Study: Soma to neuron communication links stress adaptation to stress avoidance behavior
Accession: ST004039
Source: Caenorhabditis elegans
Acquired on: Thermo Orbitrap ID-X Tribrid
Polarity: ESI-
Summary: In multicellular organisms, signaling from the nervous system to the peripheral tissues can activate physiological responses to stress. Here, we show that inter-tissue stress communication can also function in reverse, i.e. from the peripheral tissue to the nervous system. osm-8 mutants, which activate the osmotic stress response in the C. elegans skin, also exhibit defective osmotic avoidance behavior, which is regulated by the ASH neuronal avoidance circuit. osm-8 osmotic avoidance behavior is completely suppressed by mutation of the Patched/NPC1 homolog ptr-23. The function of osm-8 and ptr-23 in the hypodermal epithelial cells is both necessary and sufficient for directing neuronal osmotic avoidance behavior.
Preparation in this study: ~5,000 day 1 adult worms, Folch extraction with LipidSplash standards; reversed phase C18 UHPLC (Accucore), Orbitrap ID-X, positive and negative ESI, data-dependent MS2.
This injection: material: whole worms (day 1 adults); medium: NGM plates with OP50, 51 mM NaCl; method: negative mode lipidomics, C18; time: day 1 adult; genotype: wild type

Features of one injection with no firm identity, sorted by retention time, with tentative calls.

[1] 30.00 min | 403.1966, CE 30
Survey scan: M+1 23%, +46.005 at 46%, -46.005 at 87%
52.7986: 1825, 59.0137: 10000 C2H3O2-, 137.4871: 1709, 288.9320: 1781, 403.1959: 3115 precursor
Interpretation: Ion formula probably C19H31O9-. A better scan would help confirm this. (p = 0.88)

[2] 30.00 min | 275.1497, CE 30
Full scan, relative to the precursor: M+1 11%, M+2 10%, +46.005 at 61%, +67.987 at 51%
57.0346: 4260 C3H5O-, 59.0137: 10000 C2H3O2-, 153.7334: 3618, 275.1507: 9897 precursor
Interpretation: Composition C13H23O6-; not identified further. (p = 0.98)

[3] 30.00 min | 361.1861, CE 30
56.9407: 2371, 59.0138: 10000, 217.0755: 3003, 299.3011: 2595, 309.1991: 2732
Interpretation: Composition C17H29O8-; not identified further. Some main peaks are unassigned, so the spectrum may be mixed. The spectrum may be mixed.
